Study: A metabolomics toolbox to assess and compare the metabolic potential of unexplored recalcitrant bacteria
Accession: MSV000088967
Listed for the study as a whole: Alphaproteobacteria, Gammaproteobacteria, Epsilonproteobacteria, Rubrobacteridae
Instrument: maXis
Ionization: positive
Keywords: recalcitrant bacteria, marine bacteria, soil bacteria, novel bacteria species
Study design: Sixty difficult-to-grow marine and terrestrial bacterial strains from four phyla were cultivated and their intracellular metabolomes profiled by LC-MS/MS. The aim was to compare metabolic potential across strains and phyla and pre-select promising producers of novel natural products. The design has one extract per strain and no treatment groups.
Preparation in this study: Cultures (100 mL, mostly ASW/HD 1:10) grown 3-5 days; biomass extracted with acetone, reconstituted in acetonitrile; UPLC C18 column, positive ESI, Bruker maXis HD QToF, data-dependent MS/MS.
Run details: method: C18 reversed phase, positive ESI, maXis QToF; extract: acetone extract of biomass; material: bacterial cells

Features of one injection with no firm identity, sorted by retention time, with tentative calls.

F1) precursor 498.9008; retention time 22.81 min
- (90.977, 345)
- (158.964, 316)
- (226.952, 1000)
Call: Reads as inorganic or metal-containing ion.

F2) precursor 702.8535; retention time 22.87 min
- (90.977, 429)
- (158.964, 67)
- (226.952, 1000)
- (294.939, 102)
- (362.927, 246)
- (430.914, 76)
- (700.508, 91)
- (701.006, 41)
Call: Likely salt cluster ion: C7H14O21P2Na9+.

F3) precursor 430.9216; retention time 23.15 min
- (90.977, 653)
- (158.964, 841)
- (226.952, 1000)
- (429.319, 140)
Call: Reads as inorganic or metal-containing ion.

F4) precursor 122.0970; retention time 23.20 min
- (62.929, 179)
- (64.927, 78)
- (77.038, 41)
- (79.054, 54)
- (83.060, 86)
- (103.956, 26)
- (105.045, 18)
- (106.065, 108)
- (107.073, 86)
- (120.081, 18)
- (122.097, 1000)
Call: C8H12N+; most likely C8H11N as [M+H]+. No structure assigned.

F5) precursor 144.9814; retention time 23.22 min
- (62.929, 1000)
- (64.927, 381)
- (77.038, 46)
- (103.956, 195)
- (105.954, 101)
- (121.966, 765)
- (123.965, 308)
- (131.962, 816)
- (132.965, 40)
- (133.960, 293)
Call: Reads as inorganic or metal-containing ion.

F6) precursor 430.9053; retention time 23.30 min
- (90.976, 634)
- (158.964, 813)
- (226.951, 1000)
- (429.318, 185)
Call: Reads as inorganic or metal-containing ion.

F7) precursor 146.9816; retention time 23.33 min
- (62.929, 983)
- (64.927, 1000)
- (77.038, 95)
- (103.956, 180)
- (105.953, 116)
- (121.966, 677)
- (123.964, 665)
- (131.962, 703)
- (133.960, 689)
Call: Reads as inorganic or metal-containing ion.

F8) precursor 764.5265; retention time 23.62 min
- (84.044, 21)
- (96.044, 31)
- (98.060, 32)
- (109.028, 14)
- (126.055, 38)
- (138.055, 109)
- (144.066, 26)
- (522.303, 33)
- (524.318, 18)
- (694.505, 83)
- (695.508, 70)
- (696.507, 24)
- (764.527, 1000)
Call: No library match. No formula scored well. Fragments with one fitting formula: 144.066 C6H10NO3+, 126.055 C6H8NO2+, 98.060 C5H8NO+.

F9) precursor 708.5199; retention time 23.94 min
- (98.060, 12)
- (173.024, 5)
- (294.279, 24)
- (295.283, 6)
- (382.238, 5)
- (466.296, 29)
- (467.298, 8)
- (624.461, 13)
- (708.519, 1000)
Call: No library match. Tentative formulas, best first: C37H75NO9P+, score 0.52. The first would be C37H74NO9P as [M+H]+.

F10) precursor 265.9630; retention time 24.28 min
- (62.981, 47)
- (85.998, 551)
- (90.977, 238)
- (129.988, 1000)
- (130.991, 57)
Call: Reads as inorganic or metal-containing ion.

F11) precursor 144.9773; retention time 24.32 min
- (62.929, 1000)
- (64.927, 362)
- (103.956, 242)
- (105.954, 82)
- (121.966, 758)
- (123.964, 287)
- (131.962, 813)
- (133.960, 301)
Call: Reads as inorganic or metal-containing ion.

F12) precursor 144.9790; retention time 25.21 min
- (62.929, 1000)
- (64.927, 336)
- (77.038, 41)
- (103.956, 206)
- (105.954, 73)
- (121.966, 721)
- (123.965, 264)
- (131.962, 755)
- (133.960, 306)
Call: Reads as inorganic or metal-containing ion.

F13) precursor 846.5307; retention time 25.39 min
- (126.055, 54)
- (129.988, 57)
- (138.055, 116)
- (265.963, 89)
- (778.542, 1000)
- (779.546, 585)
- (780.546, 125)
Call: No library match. No formula scored well. Fragments with one fitting formula: 138.055 C7H8NO2+, 126.055 C6H8NO2+.

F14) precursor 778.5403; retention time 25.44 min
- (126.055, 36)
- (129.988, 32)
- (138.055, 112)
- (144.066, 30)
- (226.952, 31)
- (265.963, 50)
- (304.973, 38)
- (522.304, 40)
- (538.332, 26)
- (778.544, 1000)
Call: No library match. No formula scored well. Fragments with one fitting formula: 144.066 C6H10NO3+, 126.055 C6H8NO2+.

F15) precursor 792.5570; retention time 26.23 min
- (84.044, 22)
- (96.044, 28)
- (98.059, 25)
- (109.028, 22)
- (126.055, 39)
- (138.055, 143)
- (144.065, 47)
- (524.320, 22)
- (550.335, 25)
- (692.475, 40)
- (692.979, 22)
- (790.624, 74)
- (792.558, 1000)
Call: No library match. No formula scored well. Fragments with one fitting formula: 144.065 C6H10NO3+, 84.044 C4H6NO+. Often a marker: 84.044 (glutamate or glutamine fragment); isomers are possible.

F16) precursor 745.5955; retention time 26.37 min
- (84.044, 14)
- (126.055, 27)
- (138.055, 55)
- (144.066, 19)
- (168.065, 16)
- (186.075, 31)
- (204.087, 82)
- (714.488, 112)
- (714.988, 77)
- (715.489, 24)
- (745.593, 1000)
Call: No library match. No formula scored well. Fragments with one fitting formula: 144.066 C6H10NO3+, 84.044 C4H6NO+.

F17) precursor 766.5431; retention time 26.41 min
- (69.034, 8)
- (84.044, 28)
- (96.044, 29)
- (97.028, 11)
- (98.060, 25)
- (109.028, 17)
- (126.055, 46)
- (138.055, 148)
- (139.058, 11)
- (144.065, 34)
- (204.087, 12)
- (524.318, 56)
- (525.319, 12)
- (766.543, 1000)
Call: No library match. No formula scored well. Fragments with one fitting formula: 144.065 C6H10NO3+, 84.044 C4H6NO+. Often a marker: 84.044 (glutamate or glutamine fragment); isomers are possible.

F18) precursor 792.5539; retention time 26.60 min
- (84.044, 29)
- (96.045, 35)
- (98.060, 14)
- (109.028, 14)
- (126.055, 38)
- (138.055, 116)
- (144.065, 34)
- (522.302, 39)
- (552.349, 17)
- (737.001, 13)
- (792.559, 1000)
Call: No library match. No formula scored well. Fragments with one fitting formula: 144.065 C6H10NO3+, 96.045 C5H6NO+, 84.044 C4H6NO+. Often a marker: 84.044 (glutamate or glutamine fragment); isomers are possible.

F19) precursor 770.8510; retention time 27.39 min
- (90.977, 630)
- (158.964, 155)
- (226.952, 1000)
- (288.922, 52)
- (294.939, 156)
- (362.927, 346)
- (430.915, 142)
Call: Likely salt cluster ion: C8H15O23P2Na10+.

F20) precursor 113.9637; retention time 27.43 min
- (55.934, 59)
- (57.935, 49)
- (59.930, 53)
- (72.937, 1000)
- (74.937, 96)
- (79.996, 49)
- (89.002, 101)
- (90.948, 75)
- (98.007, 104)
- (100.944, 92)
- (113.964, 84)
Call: Reads as inorganic or metal-containing ion.

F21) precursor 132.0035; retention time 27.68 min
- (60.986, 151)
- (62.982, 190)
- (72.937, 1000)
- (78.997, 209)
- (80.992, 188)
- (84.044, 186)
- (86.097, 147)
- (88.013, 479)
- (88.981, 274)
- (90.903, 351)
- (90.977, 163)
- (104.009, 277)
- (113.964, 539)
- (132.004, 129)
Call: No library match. No formula scored well. Losses from the precursor: CO to 104.009, CO2 to 88.013.

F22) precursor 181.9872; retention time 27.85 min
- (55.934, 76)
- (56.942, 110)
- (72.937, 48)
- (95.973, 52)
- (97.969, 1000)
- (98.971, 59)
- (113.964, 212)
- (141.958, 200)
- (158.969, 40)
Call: Reads as inorganic or metal-containing ion.
